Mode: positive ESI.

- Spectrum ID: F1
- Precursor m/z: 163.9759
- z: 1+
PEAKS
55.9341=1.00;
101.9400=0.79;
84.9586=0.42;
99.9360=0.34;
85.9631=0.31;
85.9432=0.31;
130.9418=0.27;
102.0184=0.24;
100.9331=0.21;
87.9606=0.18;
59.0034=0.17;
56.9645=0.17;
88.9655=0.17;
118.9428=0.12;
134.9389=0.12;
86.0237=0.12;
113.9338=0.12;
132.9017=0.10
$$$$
Reads as inorganic or metal-containing ion. (p = 0.65). tR 8.3 min.

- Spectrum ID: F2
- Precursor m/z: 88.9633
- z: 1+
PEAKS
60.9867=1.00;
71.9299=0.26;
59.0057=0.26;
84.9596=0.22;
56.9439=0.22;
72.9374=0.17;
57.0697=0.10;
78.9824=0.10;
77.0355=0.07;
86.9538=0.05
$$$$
Reads as inorganic or metal-containing ion. (p = 0.80). tR 8.3 min.

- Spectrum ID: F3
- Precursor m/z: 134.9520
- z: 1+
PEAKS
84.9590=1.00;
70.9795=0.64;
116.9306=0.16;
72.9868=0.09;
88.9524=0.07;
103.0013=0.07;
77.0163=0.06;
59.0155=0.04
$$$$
Reads as inorganic or metal-containing ion. (p = 0.80). tR 8.3 min.

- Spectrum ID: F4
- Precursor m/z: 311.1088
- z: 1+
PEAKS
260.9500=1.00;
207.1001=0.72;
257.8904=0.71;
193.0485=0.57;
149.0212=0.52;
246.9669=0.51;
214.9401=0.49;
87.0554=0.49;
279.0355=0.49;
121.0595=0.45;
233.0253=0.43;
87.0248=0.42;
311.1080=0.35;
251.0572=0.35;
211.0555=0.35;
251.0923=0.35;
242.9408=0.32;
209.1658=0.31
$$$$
No formula scored well. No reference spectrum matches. tR 8.7 min.

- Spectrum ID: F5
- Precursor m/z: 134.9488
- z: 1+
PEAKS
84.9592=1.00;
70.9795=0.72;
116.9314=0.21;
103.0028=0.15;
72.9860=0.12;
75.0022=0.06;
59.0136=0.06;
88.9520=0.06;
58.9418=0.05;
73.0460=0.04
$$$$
Reads as inorganic or metal-containing ion. (p = 0.80). tR 8.8 min.

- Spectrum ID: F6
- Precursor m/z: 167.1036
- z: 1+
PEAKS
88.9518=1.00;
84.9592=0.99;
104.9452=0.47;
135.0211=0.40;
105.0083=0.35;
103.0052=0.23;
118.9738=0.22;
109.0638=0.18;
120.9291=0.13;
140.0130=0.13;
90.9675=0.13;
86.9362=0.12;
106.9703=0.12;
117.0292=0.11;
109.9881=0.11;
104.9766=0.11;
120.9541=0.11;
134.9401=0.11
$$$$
No formula scored well. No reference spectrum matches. tR 8.9 min.

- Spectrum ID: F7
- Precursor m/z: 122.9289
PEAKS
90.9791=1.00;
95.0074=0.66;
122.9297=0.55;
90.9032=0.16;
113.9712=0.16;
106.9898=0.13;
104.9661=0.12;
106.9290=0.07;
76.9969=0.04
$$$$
Reads as inorganic or metal-containing ion. (p = 0.80). tR 8.9 min.

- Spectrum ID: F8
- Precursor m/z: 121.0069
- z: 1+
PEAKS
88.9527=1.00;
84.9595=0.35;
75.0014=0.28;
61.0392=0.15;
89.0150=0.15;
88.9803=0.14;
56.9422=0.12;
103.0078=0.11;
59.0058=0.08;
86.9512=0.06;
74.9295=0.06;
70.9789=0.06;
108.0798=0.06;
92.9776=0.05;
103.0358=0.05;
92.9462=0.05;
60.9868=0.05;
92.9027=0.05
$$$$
Reads as inorganic or metal-containing ion. This scan alone may not settle the call. (p = 0.78). tR 9.2 min.

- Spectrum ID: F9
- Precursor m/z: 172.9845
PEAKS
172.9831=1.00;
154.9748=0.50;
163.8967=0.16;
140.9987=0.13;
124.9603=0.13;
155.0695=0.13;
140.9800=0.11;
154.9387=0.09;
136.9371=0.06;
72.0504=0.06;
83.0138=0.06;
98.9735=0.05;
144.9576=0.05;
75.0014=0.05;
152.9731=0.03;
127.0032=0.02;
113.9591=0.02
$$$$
Reads as inorganic or metal-containing ion. (p = 0.65). tR 9.3 min.

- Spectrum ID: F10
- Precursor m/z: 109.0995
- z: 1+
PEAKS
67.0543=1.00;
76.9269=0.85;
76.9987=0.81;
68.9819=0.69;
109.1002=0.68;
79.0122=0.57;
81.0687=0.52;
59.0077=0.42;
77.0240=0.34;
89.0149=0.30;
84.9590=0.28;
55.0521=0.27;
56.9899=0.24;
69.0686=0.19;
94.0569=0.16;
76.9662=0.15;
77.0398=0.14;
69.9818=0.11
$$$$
Losses from the precursor: C2H4 to 81.0687. No formula scored well. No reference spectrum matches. tR 9.3 min.

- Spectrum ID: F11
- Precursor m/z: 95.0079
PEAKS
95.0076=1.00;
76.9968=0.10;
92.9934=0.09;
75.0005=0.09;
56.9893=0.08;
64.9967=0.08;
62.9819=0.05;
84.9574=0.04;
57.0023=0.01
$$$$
Losses from the precursor: H2O to 76.9968, CH2O to 64.9967, CH4O to 62.9819. No formula scored well. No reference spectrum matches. tR 9.3 min.

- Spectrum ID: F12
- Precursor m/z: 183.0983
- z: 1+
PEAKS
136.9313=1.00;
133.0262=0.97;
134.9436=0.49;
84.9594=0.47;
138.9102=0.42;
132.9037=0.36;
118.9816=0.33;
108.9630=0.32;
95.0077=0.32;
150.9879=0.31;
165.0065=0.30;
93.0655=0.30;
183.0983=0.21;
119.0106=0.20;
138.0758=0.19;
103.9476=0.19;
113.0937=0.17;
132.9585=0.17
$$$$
Losses from the precursor: CH3NO to 138.0758. No formula scored well. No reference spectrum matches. tR 9.4 min.

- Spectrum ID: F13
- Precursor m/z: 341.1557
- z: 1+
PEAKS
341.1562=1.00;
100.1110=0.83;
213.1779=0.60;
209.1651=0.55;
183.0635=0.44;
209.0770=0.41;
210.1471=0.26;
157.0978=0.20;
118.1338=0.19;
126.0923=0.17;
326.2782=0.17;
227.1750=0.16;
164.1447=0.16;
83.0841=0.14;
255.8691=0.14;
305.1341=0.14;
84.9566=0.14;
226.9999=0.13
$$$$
Ion formula probably C15H26NaO7+. This spectrum alone may not be enough to confirm it. Much of the strong signal is not assigned to this ion. tR 9.4 min.

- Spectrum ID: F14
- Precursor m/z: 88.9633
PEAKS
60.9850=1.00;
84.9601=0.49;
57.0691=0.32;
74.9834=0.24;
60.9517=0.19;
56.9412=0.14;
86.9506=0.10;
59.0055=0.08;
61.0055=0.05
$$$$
Reads as inorganic or metal-containing ion. (p = 0.80). tR 9.4 min.

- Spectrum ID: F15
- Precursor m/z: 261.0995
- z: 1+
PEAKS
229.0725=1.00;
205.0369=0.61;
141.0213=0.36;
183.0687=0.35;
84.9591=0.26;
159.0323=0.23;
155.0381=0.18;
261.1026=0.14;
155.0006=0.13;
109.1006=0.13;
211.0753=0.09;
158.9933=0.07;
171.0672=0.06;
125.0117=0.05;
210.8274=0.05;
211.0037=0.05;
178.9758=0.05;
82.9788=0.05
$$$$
Likely calcium adduct ion: CaC10H21O5+. (p = 0.77). tR 9.5 min.

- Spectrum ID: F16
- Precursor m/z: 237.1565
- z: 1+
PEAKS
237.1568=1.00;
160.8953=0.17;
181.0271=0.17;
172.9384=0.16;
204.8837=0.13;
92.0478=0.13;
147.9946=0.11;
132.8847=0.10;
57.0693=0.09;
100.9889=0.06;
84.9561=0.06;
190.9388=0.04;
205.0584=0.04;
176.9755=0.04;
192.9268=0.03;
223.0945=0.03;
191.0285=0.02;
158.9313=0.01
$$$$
Ion formula probably C11H22N2NaO2+. This ion alone may not settle the call. tR 9.5 min.

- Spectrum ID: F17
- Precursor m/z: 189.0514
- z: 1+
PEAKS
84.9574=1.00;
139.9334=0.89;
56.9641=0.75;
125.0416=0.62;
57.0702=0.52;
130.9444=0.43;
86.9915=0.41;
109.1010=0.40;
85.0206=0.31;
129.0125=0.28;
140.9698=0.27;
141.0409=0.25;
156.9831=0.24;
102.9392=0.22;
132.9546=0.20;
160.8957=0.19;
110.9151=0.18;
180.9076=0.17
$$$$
No formula scored well. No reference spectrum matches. tR 9.5 min.

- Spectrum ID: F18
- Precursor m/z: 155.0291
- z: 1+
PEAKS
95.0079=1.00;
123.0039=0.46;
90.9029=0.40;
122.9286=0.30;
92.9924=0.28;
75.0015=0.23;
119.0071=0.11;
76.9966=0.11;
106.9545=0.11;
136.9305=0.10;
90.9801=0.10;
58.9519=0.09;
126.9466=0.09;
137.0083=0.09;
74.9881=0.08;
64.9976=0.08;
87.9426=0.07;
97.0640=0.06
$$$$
Losses from the precursor: CH4O to 123.0039, 2 H2O to 119.0071, C2H4O2 to 95.0079. No formula scored well. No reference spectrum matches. tR 9.6 min.

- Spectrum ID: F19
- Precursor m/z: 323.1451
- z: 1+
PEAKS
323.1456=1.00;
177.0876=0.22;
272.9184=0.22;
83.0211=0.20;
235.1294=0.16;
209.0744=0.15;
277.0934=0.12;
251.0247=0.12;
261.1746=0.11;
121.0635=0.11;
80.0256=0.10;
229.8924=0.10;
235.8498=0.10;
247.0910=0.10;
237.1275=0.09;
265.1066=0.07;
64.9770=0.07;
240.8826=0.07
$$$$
Ion formula probably C15H24NaO6+. This spectrum alone may not be enough to confirm it. tR 9.7 min.

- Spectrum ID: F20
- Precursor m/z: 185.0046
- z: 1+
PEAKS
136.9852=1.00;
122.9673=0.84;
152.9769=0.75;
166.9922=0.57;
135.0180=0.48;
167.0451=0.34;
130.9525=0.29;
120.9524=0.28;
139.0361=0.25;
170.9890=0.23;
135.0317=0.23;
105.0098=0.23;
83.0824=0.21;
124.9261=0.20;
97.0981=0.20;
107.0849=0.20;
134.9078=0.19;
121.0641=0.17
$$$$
Reads as inorganic or metal-containing ion. This scan alone may not settle the call. (p = 0.78). tR 9.8 min.

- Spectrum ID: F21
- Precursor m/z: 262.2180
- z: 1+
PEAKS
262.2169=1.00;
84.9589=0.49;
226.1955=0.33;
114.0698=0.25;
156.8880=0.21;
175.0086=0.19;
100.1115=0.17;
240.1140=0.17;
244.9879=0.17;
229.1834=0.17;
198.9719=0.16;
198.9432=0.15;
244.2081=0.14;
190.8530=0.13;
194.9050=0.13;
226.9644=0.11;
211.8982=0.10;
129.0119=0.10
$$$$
Losses from the precursor: H2O to 244.2081, 2 H2O to 226.1955. No formula scored well. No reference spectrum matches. tR 9.8 min.

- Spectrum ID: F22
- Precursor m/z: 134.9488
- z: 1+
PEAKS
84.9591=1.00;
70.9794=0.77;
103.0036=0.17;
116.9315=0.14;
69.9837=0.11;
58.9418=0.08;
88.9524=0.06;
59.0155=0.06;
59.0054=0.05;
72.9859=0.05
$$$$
Reads as inorganic or metal-containing ion. (p = 0.80). tR 9.9 min.

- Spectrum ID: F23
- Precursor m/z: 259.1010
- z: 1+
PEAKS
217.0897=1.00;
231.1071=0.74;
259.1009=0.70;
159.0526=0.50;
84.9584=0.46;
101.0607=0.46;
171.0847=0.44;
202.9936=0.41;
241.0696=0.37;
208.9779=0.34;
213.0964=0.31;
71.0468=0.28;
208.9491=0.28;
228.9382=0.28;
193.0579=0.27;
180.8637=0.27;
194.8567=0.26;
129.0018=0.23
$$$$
Losses from the precursor: CO to 231.1071, C2H2O to 217.0897, CH2O2 to 213.0964. No formula scored well. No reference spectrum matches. tR 10.0 min.

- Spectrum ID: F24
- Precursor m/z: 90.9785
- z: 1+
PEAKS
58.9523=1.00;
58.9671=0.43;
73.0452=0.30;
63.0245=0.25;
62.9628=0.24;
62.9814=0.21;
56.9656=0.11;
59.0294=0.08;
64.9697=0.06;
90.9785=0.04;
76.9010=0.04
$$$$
Reads as inorganic or metal-containing ion. (p = 0.80). tR 10.0 min.

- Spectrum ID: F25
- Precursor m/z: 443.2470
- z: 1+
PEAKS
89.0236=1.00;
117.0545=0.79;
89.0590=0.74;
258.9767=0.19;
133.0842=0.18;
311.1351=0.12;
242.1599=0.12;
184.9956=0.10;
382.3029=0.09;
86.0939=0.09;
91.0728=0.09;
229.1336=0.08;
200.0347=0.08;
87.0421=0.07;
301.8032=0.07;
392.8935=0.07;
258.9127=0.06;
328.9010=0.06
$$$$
[M+H]+ of C19H38O11; best candidate, uncertain: O=C(O)CCOCCOCCOCCOCCOCCOCCOCCOCCO. Likely class: Carboxylic acids and derivatives. (p = 0.61). tR 10.2 min.
Peak formulas, by exact mass: 89.0236: C3H5O3+ | 89.0590: C4H9O2+ | 117.0545: C5H9O3+
Chance of each structure for C19H38O11 [M+H]+: O=C(O)CCOCCOCCOCCOCCOCCOCCOCCOCCO 0.61 | other 0.39

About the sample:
Organism or sample type: Mus musculus
MS platform: 6545 Q-TOF LC/MS
Preparation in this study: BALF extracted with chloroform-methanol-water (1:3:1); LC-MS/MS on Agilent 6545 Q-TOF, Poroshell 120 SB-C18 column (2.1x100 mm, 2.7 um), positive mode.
Study design: Bronchoalveolar lavage fluid from mice with or without induced acute respiratory distress syndrome (ARDS) was profiled by untargeted metabolomics. ARDS mice were treated with engineered extracellular vesicles carrying IL10 or IL4, compared with LPS-only and sham groups and healthy controls.
Latitude and longitude as deposited: 40.00 N, 83.02 W
Health: healthy
Extract: chloroform-methanol-water (1:3:1)
Treatment: untreated
Material: bronchoalveolar lavage fluid
Dataset: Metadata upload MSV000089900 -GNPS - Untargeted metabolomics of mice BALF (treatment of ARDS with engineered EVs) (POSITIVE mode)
